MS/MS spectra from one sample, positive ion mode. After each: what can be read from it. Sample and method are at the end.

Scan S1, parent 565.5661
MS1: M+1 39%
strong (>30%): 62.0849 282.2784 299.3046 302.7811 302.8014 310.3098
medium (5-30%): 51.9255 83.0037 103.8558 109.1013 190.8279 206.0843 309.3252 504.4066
Ion formula probably C36H73N2O2+. The call may need more than this one scan. Retention time: 24.3 min. Collision energy 30.

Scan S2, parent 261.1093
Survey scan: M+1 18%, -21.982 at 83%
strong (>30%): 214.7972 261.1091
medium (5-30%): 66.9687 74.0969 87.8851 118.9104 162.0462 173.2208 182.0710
Ion formula C13H18NaO4+; adduct and structure open. This ion alone may not settle the call. Retention time: 24.2 min. Collision energy 30.

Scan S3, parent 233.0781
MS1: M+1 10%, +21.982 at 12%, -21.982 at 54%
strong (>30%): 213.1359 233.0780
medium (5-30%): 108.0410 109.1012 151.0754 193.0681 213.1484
Ion formula C11H14NaO4+; adduct and structure open. This ion alone may not settle the call. Retention time: 24.2 min. Collision energy 30.

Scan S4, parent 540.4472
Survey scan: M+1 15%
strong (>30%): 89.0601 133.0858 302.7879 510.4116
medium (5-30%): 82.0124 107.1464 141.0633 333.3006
Formula: undetermined. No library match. Retention time: 24.3 min. Collision energy 30.

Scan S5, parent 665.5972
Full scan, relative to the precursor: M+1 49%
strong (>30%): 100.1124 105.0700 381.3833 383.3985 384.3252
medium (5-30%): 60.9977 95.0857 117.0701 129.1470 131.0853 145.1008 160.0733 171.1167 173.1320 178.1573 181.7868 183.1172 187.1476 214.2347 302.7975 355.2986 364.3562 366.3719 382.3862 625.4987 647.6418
Formula: undetermined. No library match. Retention time: 24.2 min. Collision energy 30.

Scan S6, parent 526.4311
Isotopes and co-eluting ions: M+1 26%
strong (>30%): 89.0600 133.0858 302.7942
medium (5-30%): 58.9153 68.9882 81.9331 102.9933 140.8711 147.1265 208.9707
Formula: undetermined. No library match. Retention time: 24.3 min. Collision energy 30.

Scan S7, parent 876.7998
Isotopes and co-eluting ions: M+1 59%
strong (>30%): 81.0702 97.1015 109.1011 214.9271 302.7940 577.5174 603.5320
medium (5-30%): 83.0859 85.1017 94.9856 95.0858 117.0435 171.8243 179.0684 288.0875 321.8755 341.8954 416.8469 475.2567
Ion formula probably C55H106NO6+. Retention time: 24.3 min. Collision energy 30.

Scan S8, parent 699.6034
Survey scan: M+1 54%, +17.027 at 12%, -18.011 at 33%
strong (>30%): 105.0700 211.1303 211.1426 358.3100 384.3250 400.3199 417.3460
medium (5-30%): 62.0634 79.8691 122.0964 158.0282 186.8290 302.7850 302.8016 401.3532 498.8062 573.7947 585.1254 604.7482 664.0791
Formula: undetermined. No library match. Retention time: 24.3 min. Collision energy 30.

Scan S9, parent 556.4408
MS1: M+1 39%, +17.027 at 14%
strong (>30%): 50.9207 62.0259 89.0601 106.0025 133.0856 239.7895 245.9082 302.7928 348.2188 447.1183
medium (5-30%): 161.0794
Tentatively Octaethylene glycol monododecyl ether, CCCCCCCCCCCCOCCOCCOCCOCCOCCOCCOCCOCCO or a related isomer (C28H58O9, [M+NH4]+). Some main peaks are unassigned, so the spectrum may be mixed. Retention time: 24.3 min. Collision energy 30.

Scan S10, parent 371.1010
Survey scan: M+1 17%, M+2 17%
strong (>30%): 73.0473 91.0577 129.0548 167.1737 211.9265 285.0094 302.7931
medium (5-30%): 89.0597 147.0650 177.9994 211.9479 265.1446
Formula: undetermined. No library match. Retention time: 24.2 min. Collision energy 30.

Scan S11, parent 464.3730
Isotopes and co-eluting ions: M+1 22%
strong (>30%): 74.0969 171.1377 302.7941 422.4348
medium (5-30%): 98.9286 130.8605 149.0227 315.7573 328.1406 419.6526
Ion formula probably C28H50NO4+. Some main peaks are unassigned, so the spectrum may be mixed. Retention time: 24.3 min. Collision energy 30.

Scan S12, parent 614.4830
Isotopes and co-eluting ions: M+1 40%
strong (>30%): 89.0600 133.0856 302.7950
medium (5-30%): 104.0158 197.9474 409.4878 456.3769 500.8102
Ion formula probably C31H68NO10+. Retention time: 24.2 min. Collision energy 30.

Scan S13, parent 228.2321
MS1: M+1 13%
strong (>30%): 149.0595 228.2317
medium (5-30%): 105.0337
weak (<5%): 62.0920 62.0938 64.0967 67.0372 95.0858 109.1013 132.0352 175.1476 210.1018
Ion formula probably C14H30NO+. The call may need more than this one scan. Retention time: 24.3 min. Collision energy 30.

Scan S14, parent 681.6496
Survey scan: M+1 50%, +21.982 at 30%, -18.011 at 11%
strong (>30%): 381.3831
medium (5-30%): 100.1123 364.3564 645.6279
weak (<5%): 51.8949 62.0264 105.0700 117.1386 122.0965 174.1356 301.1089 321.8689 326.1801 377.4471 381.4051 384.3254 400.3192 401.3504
Ion formula C42H85N2O4+; adduct and structure open. Retention time: 24.2 min. Collision energy 30.

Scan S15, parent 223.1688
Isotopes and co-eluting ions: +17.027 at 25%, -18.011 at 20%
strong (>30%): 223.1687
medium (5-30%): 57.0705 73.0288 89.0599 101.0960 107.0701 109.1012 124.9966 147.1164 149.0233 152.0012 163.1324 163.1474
Ion formula probably C14H23O2+. The call may need more than this one scan. Estimated probability 0.80. Retention time: 24.2 min. Collision energy 30.
Annotated peaks: 57.0705 C4H9+; 73.0288 C3H5O2+; 101.0960 C6H13O+; 109.1012 C8H13+; 147.1164 C11H15+; 223.1687 precursor

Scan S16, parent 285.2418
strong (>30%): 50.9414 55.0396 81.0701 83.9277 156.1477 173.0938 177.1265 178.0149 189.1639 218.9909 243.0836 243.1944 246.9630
Ion formula probably C17H33O3+. Some main peaks are unassigned, so the spectrum may be mixed. The spectrum may be mixed. Retention time: 24.2 min. Collision energy 30.

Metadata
Acquired on: Thermo Q Exactive HF-X Orbitrap
Run details: run type: pooled QC; method: data-dependent MS2, positive mode; material: Hep3B Cells; chromatography: Reversed phase; Thermo Accucore C30 (150 x 2.1mm,2.6um)
Title: Hep3B PNPLA3 wild type and PNPLA3(I148M) lipidomics
Repository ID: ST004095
